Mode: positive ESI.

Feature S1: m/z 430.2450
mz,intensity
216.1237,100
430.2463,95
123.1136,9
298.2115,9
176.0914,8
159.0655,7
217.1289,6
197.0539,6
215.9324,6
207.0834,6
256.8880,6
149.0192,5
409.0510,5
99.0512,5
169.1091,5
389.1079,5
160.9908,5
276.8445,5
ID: Ion formula probably C21H36NO8+. This scan alone may not settle the call. Elutes at 201 s.
Assigned peaks: m/z 159.0655 C7H11O4+; m/z 176.0914 C7H14NO4+; m/z 216.1237 C10H18NO4+; m/z 430.2463 precursor

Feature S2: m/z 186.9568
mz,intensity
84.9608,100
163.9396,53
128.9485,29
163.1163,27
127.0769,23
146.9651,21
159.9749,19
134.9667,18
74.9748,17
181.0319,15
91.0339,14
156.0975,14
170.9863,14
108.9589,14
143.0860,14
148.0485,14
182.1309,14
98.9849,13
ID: Likely inorganic or metal-containing ion. This scan alone may not settle the call. Elutes at 211 s.

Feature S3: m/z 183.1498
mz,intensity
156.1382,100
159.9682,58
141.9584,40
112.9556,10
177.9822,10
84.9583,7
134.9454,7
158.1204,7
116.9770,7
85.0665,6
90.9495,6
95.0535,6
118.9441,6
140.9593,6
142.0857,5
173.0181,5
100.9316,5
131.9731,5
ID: Composition C10H19N2O+; not identified further. This scan alone may not settle the call. Elutes at 223 s.

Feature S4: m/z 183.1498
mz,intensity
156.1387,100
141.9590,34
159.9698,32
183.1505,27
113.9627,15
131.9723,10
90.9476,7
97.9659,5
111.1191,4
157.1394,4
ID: Likely formula C10H18N2O ([M+H]+, ion C10H19N2O+). Elutes at 224 s.
Assigned peaks: m/z 156.1387 C9H18NO+ (HCN lost); m/z 183.1505 precursor

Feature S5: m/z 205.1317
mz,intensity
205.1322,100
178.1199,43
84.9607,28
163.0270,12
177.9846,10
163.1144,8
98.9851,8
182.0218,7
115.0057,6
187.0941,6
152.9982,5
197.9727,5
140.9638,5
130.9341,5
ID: Composition C10H18N2NaO+; not identified further. This scan alone may not settle the call. Elutes at 225 s.

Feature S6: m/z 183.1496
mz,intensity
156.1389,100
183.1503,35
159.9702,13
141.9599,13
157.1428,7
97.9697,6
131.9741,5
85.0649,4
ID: Likely formula C10H18N2O ([M+H]+, ion C10H19N2O+). Elutes at 226 s.
Assigned peaks: m/z 85.0649 C5H9O+ (C5H10N2 lost); m/z 156.1389 C9H18NO+ (HCN lost); m/z 183.1503 precursor

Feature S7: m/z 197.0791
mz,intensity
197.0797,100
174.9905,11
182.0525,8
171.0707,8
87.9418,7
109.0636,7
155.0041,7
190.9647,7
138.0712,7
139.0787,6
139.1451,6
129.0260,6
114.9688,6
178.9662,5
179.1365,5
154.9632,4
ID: Ion formula probably C8H14NaO4+. This ion alone may not settle the call. Elutes at 228 s.

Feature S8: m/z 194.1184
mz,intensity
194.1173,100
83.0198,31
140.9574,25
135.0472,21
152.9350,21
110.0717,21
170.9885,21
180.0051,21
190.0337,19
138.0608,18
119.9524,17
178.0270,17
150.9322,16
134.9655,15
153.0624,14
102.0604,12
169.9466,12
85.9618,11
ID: Ion formula probably C11H16NO2+. This scan alone may not settle the call. Much of the strong signal is not assigned to this ion. Elutes at 233 s.

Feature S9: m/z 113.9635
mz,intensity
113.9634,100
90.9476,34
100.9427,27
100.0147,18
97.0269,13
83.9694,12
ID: Likely inorganic or metal-containing ion. Elutes at 266 s.

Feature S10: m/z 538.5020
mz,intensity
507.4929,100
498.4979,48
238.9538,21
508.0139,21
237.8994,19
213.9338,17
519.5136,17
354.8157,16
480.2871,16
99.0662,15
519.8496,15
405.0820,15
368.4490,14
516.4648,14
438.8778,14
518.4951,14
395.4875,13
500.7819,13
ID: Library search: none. Formula: undetermined. Mass differences fit HF to 518.4951. Elutes at 270 s.

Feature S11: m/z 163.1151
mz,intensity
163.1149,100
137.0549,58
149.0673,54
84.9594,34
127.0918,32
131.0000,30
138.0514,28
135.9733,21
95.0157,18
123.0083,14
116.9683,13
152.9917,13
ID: Ion formula probably C8H19OS+. This scan alone may not settle the call. Much of the strong signal is not assigned to this ion. Elutes at 292 s.

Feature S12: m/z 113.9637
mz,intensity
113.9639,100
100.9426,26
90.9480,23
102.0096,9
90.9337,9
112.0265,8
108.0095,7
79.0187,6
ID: Likely inorganic or metal-containing ion. Elutes at 299 s.

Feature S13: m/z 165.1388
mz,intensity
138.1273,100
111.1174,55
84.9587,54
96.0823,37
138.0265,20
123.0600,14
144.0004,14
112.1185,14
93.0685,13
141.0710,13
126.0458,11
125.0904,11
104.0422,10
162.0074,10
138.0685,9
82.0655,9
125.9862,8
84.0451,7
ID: Composition C10H17N2+; not identified further. This scan alone may not settle the call. Much of the strong signal is not assigned to this ion. Elutes at 311 s.

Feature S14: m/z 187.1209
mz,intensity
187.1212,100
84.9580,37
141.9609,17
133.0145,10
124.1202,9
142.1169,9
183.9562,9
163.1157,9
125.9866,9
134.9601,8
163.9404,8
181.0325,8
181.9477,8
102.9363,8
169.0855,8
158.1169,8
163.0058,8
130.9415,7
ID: Ion formula probably C10H16N2Na+. This ion alone may not settle the call. Elutes at 312 s.

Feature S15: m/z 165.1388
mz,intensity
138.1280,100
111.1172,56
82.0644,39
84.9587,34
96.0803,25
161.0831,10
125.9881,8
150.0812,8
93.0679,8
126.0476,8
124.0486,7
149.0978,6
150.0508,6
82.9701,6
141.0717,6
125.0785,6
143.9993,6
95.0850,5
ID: Likely formula C10H16N2 ([M+H]+, ion C10H17N2+). This scan alone may not settle the call. Elutes at 314 s.
Assigned peaks: m/z 82.0644 C5H8N+ (C5H9N lost); m/z 95.0850 C7H11+ (C3H6N2 lost); m/z 96.0803 C6H10N+ (C4H7N lost); m/z 111.1172 C8H15+ (C2H2N2 lost); m/z 138.1280 C9H16N+ (HCN lost)

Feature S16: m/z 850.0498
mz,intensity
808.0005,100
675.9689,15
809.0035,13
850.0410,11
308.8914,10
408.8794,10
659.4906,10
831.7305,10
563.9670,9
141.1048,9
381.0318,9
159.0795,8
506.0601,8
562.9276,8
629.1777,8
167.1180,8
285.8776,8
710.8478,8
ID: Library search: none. Formula: undetermined. Mass differences fit C3H6 to 808.0005. Elutes at 318 s.

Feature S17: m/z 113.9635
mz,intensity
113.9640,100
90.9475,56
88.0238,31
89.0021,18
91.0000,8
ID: Likely inorganic or metal-containing ion. This scan alone may not settle the call. Elutes at 322 s.

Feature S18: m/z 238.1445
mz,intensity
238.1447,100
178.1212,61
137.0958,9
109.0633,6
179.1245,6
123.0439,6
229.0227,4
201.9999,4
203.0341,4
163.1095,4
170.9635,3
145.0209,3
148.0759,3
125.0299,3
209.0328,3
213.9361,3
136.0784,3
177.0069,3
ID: Composition C13H20NO3+; not identified further. This scan alone may not settle the call. Elutes at 327 s.

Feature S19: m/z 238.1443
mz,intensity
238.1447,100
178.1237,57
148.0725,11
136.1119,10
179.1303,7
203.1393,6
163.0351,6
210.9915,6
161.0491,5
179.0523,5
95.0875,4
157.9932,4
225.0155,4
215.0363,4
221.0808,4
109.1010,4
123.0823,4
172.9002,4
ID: Ion formula probably C13H20NO3+. Elutes at 328 s.

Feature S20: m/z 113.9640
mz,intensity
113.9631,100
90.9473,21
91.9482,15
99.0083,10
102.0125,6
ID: Likely inorganic or metal-containing ion. This scan alone may not settle the call. Elutes at 328 s.

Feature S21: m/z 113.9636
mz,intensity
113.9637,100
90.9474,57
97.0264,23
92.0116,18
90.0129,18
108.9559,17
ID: Likely inorganic or metal-containing ion. This scan alone may not settle the call. Elutes at 330 s.

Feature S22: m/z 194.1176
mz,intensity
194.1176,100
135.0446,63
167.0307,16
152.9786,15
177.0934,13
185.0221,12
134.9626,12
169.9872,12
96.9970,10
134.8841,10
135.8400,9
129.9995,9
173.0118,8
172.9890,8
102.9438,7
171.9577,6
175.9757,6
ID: Ion formula probably C11H16NO2+. Elutes at 331 s.

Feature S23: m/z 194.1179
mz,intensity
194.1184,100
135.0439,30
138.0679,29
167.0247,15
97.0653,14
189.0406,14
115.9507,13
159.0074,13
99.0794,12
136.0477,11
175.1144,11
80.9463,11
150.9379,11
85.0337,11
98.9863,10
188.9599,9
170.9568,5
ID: Ion formula probably C11H16NO2+. Elutes at 332 s.

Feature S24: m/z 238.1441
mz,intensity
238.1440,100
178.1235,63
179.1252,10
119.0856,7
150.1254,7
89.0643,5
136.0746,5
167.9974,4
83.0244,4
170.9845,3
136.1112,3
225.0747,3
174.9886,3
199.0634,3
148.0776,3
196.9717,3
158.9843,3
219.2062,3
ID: Ion formula probably C13H20NO3+. Elutes at 335 s.
Assigned peaks: m/z 119.0856 C9H11+; m/z 136.1112 C9H14N+; m/z 178.1235 C11H16NO+ (C2H4O2 lost); m/z 238.1440 precursor

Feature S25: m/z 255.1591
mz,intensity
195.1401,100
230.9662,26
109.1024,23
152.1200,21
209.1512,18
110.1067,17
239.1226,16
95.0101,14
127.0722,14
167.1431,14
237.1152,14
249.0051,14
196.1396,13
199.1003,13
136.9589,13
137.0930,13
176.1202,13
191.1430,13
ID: Ion formula probably C14H23O4+. Much of the strong signal is not assigned to this ion. Elutes at 336 s.

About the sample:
Acquired on: maXis 4G
Run type: blank
Project: Nobel twin study blood plasma
MassIVE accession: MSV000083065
